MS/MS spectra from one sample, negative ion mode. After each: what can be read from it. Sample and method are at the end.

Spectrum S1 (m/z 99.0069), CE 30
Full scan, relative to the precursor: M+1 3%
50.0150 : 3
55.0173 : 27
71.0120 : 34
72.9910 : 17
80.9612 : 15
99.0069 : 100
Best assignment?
Neutral losses: CO to 71.0120, CO2 to 55.0173. RT 185 s.

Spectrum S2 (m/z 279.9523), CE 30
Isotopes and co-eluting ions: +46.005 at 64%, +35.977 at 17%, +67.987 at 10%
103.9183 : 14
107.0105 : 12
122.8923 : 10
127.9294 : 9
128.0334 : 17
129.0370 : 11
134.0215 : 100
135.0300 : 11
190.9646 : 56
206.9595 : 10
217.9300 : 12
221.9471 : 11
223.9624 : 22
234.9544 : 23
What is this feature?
Reads as inorganic or metal-containing ion. RT 157 s.

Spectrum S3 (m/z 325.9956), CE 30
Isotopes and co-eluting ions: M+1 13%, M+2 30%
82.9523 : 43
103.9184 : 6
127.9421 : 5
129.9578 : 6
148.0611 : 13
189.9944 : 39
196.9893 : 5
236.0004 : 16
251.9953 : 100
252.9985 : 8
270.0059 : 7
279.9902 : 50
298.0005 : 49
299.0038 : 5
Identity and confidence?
Neutral losses: CO to 298.0005, CH2O2 to 279.9902, C2H2O3 to 251.9953. RT 202 s.

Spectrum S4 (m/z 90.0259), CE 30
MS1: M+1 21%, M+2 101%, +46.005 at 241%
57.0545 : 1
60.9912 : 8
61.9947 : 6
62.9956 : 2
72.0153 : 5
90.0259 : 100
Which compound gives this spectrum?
Neutral losses: H2O to 72.0153, C2H4 to 61.9947. RT 166 s.

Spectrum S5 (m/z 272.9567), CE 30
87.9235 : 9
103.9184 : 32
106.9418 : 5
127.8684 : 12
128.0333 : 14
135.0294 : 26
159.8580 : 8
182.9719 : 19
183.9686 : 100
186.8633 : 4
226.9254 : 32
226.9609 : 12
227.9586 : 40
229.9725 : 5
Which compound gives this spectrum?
Reads as inorganic or metal-containing ion. RT 154 s.

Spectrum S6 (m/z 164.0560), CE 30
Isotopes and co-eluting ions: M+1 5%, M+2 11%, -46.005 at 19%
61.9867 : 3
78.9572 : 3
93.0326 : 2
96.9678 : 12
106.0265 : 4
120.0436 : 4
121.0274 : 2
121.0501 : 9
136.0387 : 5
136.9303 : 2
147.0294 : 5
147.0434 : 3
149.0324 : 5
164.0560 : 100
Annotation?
Neutral losses: NH3 to 147.0294, HNCO to 121.0501. RT 171 s.

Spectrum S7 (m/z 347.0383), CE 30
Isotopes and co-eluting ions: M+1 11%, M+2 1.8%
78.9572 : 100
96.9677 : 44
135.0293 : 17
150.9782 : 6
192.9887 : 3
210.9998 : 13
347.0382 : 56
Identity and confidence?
The ion is C10H12N4O8P-. This scan alone may not settle the call. Some main peaks are unassigned, so the spectrum may be mixed. RT 175 s.

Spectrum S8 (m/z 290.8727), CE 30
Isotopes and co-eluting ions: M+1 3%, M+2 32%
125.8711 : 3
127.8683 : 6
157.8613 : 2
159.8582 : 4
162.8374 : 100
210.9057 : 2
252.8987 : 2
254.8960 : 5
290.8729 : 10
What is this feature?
Reads as inorganic or metal-containing ion. RT 148 s.

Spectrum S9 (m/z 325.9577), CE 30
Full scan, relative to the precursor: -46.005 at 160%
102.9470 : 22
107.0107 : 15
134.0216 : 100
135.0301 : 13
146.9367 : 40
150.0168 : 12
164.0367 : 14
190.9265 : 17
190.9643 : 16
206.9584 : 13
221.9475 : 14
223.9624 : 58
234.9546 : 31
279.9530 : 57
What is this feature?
Reads as inorganic or metal-containing ion. RT 152 s.

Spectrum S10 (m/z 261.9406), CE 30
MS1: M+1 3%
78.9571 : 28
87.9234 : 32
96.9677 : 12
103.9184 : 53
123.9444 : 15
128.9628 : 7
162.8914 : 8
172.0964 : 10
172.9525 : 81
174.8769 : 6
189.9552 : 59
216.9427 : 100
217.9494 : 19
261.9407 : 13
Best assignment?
Reads as inorganic or metal-containing ion. RT 173 s.

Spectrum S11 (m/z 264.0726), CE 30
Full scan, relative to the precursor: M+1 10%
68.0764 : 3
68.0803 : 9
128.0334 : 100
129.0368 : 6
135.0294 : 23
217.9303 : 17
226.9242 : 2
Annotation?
Neutral losses: C5H7NO3 to 135.0294. RT 154 s.

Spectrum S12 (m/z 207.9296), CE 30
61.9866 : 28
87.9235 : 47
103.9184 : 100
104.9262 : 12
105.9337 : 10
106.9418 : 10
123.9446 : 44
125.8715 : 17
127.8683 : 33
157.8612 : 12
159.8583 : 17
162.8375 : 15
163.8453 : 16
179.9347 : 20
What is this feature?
Reads as inorganic or metal-containing ion. RT 163 s.

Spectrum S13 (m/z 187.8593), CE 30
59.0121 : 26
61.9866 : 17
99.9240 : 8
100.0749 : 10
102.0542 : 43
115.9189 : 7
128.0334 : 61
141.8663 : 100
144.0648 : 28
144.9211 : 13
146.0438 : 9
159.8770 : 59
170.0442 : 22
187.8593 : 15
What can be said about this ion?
Reads as inorganic or metal-containing ion. The spectrum may be mixed. RT 188 s.

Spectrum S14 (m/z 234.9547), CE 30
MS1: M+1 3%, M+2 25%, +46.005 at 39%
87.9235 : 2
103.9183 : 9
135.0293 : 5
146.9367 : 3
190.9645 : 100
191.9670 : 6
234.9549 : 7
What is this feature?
Reads as inorganic or metal-containing ion. RT 156 s.

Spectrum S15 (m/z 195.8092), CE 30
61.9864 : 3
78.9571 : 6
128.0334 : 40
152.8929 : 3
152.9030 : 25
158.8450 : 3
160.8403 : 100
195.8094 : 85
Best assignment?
Reads as inorganic or metal-containing ion. RT 165 s.

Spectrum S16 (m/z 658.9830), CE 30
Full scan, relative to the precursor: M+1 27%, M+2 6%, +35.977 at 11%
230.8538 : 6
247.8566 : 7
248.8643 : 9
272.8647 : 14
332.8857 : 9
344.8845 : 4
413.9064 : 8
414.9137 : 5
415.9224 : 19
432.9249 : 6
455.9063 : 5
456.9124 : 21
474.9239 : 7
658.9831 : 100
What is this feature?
Reads as inorganic or metal-containing ion. RT 190 s.

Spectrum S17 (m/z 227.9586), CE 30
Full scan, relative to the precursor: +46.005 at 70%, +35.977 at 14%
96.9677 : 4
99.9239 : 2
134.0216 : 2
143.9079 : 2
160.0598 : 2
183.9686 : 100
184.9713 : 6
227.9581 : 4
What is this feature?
Reads as inorganic or metal-containing ion. RT 154 s.

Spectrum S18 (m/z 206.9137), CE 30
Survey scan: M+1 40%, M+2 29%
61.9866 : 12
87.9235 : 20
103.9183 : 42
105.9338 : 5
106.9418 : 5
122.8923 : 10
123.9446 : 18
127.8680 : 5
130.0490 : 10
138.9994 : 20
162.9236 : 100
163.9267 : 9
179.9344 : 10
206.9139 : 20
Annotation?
Reads as inorganic or metal-containing ion. RT 174 s.

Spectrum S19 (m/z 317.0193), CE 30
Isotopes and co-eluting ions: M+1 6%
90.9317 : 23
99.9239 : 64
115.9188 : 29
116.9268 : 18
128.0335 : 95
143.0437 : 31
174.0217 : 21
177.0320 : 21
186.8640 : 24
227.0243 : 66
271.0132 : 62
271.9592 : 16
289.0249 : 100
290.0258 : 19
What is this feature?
Neutral losses: CO to 289.0249, CH2O2 to 271.0132. RT 192 s.

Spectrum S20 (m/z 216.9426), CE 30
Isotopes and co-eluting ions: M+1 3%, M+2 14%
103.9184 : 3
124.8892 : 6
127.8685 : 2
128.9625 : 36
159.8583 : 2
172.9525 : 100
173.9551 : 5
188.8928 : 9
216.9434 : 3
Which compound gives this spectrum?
Reads as inorganic or metal-containing ion. RT 175 s.

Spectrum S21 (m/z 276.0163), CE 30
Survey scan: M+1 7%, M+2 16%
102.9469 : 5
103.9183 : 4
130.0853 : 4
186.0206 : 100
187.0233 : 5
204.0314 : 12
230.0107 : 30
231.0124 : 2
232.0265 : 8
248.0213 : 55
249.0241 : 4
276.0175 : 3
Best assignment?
Neutral losses: CO to 248.0213, CH2O2 to 230.0107. RT 192 s.

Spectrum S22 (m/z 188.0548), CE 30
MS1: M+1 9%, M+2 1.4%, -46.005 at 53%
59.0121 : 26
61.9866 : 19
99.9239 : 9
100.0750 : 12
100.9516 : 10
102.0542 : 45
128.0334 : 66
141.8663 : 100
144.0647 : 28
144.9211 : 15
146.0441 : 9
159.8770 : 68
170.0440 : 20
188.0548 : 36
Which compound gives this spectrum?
The ion is C7H10NO5-. Some main peaks are unassigned, so the spectrum may be mixed. RT 189 s.

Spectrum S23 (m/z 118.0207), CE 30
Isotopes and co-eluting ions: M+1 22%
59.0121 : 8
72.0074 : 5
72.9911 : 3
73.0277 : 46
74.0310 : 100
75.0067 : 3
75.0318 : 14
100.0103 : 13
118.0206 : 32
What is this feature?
Neutral losses: H2O to 100.0103, CO2 to 74.0310. RT 178 s.

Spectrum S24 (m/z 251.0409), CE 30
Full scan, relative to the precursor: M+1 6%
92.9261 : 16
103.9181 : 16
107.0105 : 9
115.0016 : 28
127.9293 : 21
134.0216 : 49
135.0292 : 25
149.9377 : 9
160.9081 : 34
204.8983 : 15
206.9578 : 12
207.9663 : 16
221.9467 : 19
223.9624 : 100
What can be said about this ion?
Reads as inorganic or metal-containing ion. RT 160 s.

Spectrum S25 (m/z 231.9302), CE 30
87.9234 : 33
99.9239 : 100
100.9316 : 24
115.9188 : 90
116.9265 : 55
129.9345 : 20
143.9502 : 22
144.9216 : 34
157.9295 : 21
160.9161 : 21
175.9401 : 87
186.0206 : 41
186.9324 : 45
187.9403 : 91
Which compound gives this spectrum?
Reads as inorganic or metal-containing ion. RT 192 s.

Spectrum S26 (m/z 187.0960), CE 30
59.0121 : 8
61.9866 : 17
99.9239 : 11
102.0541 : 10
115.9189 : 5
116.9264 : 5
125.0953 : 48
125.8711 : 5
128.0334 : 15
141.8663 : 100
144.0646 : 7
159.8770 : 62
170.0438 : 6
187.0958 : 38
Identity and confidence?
Best ion formula, uncertain: C9H15O4-. Some main peaks are unassigned, so the spectrum may be mixed. The spectrum may be mixed. RT 166 s.

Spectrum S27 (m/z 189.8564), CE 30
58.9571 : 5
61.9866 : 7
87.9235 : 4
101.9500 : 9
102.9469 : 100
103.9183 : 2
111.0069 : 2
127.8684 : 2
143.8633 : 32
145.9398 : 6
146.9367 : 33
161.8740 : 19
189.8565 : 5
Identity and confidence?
Reads as inorganic or metal-containing ion. RT 165 s.

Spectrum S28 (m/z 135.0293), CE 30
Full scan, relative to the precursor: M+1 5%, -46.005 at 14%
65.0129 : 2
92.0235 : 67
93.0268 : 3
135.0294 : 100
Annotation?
Best ion formula, uncertain: C4H7O5-. This ion alone may not settle the call. RT 158 s.

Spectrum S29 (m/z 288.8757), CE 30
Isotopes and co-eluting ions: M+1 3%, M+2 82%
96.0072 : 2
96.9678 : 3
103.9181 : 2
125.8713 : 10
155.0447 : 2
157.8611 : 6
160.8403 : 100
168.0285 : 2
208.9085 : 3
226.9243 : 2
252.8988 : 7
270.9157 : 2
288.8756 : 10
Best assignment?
Reads as inorganic or metal-containing ion. RT 152 s.

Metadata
Organism: Homo sapiens
Study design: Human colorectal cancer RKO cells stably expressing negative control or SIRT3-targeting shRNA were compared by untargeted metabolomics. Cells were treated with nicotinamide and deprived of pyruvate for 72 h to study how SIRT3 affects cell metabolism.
Run details: treatment: nicotinamide 10 mM for 6 h, then pyruvate deprivation; time: 72 h pyruvate deprivation; material: colorectal cancer cells; genotype: SIRT3 knockdown (shSIRT3); method: negative mode, HSS T3 reversed phase; strain: RKO
Project: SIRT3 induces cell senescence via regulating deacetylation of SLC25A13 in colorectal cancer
